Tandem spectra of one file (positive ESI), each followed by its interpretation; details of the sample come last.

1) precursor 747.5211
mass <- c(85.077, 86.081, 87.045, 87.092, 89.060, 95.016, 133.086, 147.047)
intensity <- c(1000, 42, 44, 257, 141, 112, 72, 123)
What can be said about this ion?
Tentative composition C38H76NaO12+. Another ion of the same compound would help confirm this. Some main peaks are unassigned, so the spectrum may be mixed. Retention 6.1 min.

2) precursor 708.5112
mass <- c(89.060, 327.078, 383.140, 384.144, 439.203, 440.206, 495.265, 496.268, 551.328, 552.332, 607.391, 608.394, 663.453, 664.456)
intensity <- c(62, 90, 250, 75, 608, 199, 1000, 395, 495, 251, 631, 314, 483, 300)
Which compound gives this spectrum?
Losses from the precursor: C2H7N to 663.453. Low-mass fragments fit 89.060 C4H9O2+. No formula scored well. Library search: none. Retention 6.1 min.

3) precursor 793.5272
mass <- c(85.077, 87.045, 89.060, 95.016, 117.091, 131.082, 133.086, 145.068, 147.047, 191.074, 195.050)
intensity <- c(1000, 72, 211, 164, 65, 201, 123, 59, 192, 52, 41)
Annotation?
Low-mass fragments fit 131.082 C5H11N2O2+, 89.060 C4H9O2+, 87.045 C4H7O2+, 85.077 C4H9N2+. No formula scored well. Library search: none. Retention 6.1 min.

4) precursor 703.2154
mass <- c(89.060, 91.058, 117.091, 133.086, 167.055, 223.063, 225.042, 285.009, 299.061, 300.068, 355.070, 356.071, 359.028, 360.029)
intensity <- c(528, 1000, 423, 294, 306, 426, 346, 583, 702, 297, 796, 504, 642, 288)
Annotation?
Reads as siloxane background ion. Retention 6.2 min.

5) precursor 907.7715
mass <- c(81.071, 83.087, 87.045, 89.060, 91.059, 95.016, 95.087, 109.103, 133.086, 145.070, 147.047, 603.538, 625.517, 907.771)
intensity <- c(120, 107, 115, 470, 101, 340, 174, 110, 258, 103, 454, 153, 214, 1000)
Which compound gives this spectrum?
Ion formula C57H104NaO6+; adduct and structure open. Another ion of the same compound would help confirm this. Retention 6.2 min.

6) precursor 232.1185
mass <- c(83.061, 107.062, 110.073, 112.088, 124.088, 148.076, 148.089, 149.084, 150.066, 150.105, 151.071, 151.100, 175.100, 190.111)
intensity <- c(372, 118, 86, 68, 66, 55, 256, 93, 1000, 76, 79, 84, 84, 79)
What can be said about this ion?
Tentative composition C11H14N5O+. The call may need more than this one scan. Retention 6.2 min.
Peak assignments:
  150.066 C7H8N3O+ (C4H6N2 lost)
  148.076 C9H10NO+ (C2H4N4 lost)
  83.061 C4H7N2+ (C7H7N3O lost)

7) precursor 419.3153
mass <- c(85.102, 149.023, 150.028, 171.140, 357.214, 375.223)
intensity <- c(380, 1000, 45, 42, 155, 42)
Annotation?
[M+H]+ of C26H42O4; a weak lead is Diisononyl phthalate, CC(C)CCCCCCOC(=O)c1ccccc1C(=O)OCCCCCCC(C)C or something close to it. Likely class: Benzene and substituted derivatives. Retention 6.3 min.
Chance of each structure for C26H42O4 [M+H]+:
  Diisononyl phthalate, CC(C)CCCCCCOC(=O)c1ccccc1C(=O)OCCCCCCC(C)C 0.55
  Dinonyl phthalate, CCCCCCCCCOC(=O)c1ccccc1C(=O)OCCCCCCCCC 0.04
  not listed 0.41
Peak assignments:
  149.023 C8H5O3+
  85.102 C6H13+

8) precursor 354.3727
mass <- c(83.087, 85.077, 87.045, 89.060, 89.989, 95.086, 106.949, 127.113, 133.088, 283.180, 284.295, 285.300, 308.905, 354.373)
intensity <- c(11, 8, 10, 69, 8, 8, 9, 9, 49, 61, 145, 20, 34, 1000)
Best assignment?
[M+H]+ of C23H47NO; probably amylamine-C18:0, CCCCCCCCCCCCCCCCCC(=O)NCCCCC or a near isomer. Retention 6.4 min.

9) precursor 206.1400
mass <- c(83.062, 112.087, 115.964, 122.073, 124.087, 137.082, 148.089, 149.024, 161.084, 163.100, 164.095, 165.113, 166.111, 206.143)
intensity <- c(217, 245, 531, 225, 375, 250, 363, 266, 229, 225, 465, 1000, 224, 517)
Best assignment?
Low-mass fragments fit 124.087 C6H10N3+, 112.087 C5H10N3+. No formula scored well. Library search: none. Retention 6.4 min.

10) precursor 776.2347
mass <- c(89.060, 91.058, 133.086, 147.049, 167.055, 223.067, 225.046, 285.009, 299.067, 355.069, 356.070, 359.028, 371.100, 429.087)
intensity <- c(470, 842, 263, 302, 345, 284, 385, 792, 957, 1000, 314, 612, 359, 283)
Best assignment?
Reads as siloxane background ion. Retention 6.4 min.

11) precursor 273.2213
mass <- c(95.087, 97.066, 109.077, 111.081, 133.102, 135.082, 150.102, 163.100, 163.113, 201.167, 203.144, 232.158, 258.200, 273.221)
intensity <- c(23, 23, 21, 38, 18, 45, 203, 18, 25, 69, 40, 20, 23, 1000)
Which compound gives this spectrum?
Tentative composition C19H29O+. Retention 6.4 min.

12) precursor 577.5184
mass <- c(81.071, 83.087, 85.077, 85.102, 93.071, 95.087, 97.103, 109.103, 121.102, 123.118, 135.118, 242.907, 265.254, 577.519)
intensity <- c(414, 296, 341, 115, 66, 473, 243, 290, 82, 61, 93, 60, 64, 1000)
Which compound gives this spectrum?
Low-mass fragments fit 135.118 C10H15+, 123.118 C9H15+, 121.102 C9H13+, 93.071 C7H9+, 85.102 C6H13+. No formula scored well. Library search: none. Retention 6.5 min.

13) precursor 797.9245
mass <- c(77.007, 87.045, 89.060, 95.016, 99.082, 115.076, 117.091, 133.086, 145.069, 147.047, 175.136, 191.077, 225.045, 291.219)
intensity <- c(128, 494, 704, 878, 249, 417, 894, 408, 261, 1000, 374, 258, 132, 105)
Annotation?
Low-mass fragments fit 89.060 C4H9O2+, 87.045 C4H7O2+. No formula scored well. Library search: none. Retention 6.6 min.

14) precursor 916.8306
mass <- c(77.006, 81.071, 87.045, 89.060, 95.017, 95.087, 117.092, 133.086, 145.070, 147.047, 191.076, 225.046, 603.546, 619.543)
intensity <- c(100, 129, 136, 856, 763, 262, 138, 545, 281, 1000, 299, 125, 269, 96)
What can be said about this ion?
Low-mass fragments fit 89.060 C4H9O2+, 81.071 C6H9+. No formula scored well. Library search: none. Retention 6.7 min.

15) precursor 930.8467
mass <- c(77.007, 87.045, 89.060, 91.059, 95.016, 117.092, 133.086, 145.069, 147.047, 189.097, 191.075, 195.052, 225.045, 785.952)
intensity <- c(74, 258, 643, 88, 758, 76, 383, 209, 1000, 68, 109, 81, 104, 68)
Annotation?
Tentative composition C59H112NO6+. Some main peaks are unassigned, so the spectrum may be mixed. Retention 6.8 min.

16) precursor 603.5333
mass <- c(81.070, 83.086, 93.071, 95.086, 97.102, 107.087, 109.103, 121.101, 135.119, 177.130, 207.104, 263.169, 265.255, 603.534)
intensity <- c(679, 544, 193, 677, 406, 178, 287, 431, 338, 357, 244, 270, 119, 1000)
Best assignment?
Likely formula C39H72O5 ([M+H-H2O]+, ion C39H71O4+). Retention 6.9 min.
Peak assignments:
  603.534 C39H71O4+ (precursor)
  121.101 C9H13+
  97.102 C7H13+
  95.086 C7H11+
  83.086 C6H11+
  81.070 C6H9+

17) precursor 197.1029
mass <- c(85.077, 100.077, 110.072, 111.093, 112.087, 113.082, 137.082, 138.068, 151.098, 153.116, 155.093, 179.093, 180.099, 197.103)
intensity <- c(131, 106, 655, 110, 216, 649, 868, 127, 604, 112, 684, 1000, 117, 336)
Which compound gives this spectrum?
Likely formula C8H12N4O2 ([M+H]+, ion C8H13N4O2+). Retention 6.9 min.
Peak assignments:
  197.103 C8H13N4O2+ (precursor)
  179.093 C8H11N4O+ (H2O lost)
  155.093 C6H11N4O+ (C2H2O lost)
  151.098 C7H11N4+ (CH2O2 lost)
  137.082 C6H9N4+ (C2H4O2 lost)
  113.082 C4H9N4+ (C4H4O2 lost)
  112.087 C5H10N3+ (C3H3NO2 lost)
  110.072 C5H8N3+ (C3H5NO2 lost)
  100.077 C5H10NO+ (C3H3N3O lost)

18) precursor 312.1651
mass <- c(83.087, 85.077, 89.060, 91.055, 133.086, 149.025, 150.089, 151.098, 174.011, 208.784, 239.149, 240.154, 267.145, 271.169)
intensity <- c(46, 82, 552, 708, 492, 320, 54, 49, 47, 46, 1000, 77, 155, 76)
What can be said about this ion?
Losses from the precursor: CH3NO to 267.145. Tentative formulas, best first: C12H26NO8+ 0.65. Top candidate: [M+NH4]+ of C12H22O8. Assuming C12H26NO8+: assigned ions: 267.145 C11H23O7+, 239.149 C10H23O6+, 133.086 C6H13O3+, 91.055 C7H7+, 89.060 C4H9O2+, 83.087 C6H11+. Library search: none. Retention 6.9 min.

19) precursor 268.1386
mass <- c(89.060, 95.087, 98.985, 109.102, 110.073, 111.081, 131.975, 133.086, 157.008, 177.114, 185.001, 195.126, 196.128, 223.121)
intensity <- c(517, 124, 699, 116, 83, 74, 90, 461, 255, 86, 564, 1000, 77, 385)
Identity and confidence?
Tentative composition C10H22NO7+. The call may need more than this one scan. Some main peaks are unassigned, so the spectrum may be mixed. Retention 7.0 min.

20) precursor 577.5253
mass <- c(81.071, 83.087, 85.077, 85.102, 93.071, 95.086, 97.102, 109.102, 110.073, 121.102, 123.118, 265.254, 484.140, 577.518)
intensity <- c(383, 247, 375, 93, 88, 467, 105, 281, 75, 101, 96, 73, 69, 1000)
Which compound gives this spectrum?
Low-mass fragments fit 123.118 C9H15+, 121.102 C9H13+, 109.102 C8H13+, 97.102 C7H13+, 95.086 C7H11+, 93.071 C7H9+, 85.077 C4H9N2+. No formula scored well. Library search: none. Retention 7.1 min.

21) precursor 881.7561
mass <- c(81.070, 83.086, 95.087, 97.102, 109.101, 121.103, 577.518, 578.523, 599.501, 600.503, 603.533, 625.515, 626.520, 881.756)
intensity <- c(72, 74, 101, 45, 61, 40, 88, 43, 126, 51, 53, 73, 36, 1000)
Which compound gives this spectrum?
Likely formula C55H102O6 ([M+Na]+, ion C55H102NaO6+). Likely class: Glycerolipids. Retention 7.3 min.
Peak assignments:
  881.756 C55H102NaO6+ (precursor)
  625.515 C39H70NaO4+
  599.501 C37H68NaO4+
  109.101 C8H13+
  97.102 C7H13+
  83.086 C6H11+
  81.070 C6H9+

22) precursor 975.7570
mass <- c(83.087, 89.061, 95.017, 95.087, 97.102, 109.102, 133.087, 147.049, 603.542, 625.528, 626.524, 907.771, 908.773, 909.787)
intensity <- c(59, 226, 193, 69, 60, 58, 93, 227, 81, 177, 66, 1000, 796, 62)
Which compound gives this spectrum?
Low-mass fragments fit 109.102 C8H13+, 97.102 C7H13+, 95.087 C7H11+. No formula scored well. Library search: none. Retention 7.5 min.

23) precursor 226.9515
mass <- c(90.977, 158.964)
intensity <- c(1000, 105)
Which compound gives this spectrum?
Reads as salt cluster ion (C3HO4F3Na3+). Retention 7.6 min.

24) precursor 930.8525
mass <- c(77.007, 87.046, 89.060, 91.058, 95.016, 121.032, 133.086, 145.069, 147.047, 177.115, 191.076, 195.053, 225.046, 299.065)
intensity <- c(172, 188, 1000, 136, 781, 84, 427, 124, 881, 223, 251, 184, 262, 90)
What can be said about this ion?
Tentative composition C59H112NO6+. Some main peaks are unassigned, so the spectrum may be mixed. Retention 7.7 min.

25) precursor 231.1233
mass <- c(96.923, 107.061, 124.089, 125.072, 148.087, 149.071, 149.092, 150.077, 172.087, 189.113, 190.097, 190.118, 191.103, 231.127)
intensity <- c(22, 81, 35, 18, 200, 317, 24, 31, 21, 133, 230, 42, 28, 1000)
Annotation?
Losses from the precursor: C2H2O to 189.113. Tentative formulas, best first: C12H15N4O+ 0.82. Top candidate: [M+H]+ of C12H14N4O. Assuming C12H15N4O+: fragments: 190.097 C10H12N3O+, 189.113 C10H13N4+, 172.087 C10H10N3+, 149.071 C8H9N2O+, 148.087 C8H10N3+, 107.061 C6H7N2+. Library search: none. Retention 7.7 min.

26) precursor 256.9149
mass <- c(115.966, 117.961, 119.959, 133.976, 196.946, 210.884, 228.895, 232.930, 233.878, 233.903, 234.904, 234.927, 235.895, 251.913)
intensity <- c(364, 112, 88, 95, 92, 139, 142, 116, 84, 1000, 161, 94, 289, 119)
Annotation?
Reads as inorganic or metal-containing ion. Retention 7.8 min.

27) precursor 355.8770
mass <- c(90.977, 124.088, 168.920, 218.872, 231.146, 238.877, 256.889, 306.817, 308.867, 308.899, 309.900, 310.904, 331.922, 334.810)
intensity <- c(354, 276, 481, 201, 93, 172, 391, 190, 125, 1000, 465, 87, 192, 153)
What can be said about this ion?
Reads as inorganic or metal-containing ion. Retention 7.9 min.

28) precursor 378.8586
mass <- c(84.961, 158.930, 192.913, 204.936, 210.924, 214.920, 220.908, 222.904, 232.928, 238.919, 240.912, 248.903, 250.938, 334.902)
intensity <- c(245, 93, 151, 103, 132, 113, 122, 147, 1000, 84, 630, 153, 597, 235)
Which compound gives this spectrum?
Reads as inorganic or metal-containing ion. Retention 8.0 min.

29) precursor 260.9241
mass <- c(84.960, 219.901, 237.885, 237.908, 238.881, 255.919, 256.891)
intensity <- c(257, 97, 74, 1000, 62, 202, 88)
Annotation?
Reads as inorganic or metal-containing ion. Retention 8.0 min.

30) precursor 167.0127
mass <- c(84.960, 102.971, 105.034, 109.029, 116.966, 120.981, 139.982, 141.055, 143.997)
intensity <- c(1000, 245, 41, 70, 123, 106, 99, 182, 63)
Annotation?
Reads as inorganic or metal-containing ion. Retention 8.8 min.

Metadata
Source given for the study: environmental samples
Mass spectrometer: Q-Exactive
Preparation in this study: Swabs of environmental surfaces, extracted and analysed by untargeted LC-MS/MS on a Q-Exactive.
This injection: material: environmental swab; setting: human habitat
Study: MS Human Habitat Group 2
